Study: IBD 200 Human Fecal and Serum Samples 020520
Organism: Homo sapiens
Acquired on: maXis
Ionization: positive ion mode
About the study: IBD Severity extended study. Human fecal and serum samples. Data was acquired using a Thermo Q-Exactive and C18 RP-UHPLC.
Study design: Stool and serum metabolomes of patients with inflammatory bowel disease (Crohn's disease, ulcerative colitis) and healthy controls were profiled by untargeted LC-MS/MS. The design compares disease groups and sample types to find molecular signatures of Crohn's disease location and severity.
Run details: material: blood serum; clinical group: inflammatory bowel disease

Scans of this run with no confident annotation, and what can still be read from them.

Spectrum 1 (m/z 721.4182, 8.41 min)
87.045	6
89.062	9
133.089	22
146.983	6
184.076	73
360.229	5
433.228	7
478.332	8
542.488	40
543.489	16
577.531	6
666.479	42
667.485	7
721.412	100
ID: Fragments with one fitting formula: 87.045 C4H7O2+.

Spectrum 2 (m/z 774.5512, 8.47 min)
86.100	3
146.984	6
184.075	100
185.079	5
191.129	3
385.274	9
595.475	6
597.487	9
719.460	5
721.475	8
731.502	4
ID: Tentative composition C45H77NO7P+.

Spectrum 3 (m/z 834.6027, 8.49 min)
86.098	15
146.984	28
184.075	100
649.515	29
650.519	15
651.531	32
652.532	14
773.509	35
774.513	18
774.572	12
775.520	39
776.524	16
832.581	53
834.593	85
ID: Mass differences fit C3H9N to 775.520, C2H4O2 to 774.572.
